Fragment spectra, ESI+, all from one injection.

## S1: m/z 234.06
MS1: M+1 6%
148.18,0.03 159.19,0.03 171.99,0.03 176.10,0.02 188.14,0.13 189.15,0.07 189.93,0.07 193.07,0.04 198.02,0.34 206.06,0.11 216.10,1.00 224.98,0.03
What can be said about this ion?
Ion formula probably C8H12NO7+. Another ion of the same compound would help confirm this. Elutes at 10.3 min. Energy setting: 35.

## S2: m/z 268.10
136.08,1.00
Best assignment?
The ion is C10H14N5O4+. This scan alone may not settle the call. Elutes at 10.7 min. Energy setting: 35.

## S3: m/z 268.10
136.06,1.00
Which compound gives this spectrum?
The ion is C10H14N5O4+. This scan alone may not settle the call. Confidence 0.91. Elutes at 10.8 min. Energy setting: 35.

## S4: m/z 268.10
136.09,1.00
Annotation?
The ion is C10H14N5O4+. This scan alone may not settle the call. Elutes at 10.9 min. Energy setting: 35.

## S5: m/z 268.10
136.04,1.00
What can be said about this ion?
The ion is C10H14N5O4+. This scan alone may not settle the call. Elutes at 10.9 min. Energy setting: 35.

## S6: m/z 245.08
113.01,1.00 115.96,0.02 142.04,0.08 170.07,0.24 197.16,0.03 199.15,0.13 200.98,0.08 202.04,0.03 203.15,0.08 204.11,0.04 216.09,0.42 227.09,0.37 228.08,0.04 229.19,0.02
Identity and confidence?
Ion formula probably C9H13N2O6+. This scan alone may not settle the call. Elutes at 11.1 min. Energy setting: 35.

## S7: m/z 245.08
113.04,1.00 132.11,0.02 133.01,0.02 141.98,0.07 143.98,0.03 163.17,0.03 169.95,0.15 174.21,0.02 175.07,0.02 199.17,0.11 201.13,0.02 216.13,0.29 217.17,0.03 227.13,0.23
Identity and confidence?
Ion formula probably C9H13N2O6+. This scan alone may not settle the call. Elutes at 11.2 min. Energy setting: 35.

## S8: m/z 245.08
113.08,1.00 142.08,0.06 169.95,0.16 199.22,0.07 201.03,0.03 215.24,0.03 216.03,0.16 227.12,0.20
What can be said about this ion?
Ion formula probably C9H13N2O6+. This scan alone may not settle the call. Elutes at 11.2 min. Energy setting: 35.

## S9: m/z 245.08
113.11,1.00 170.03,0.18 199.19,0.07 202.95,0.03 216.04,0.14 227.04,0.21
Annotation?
Ion formula probably C9H13N2O6+. This scan alone may not settle the call. Confidence 0.72. Elutes at 11.3 min. Energy setting: 35.

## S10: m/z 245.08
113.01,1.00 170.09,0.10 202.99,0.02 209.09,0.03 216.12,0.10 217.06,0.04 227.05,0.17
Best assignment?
Ion formula probably C9H13N2O6+. This scan alone may not settle the call. Elutes at 11.3 min. Energy setting: 35.

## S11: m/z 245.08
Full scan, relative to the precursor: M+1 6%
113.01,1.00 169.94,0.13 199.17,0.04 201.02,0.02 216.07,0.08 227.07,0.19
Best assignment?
Ion formula probably C9H13N2O6+. This scan alone may not settle the call. Elutes at 11.3 min. Energy setting: 35.

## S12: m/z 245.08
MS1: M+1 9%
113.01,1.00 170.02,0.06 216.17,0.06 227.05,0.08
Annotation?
Ion formula probably C9H13N2O6+. This scan alone may not settle the call. Elutes at 11.4 min. Energy setting: 35.

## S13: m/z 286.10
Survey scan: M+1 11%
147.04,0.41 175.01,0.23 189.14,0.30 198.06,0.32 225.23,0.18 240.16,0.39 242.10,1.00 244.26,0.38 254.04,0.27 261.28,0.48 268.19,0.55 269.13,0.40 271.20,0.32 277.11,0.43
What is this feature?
Ion formula probably C11H16N3O6+. Another ion of the same compound would help confirm this. Elutes at 11.4 min. Energy setting: 35.

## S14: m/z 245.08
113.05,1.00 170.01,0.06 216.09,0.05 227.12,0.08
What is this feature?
Ion formula probably C9H13N2O6+. This scan alone may not settle the call. Elutes at 11.4 min. Energy setting: 35.

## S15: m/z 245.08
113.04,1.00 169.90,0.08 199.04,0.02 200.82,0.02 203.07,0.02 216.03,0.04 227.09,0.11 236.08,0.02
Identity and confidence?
Ion formula probably C9H13N2O6+. This scan alone may not settle the call. Elutes at 11.4 min. Energy setting: 35.

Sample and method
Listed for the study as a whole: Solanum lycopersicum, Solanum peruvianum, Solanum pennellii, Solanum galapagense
Acquired on: LTQ-FT (Thermo Fisher Scientific)
Run details: cultivar: LA3858; organism: Solanum peruvianum; tissue: fruit
Title: Comparison of fruit metabolites among tomato varieties 2
Repository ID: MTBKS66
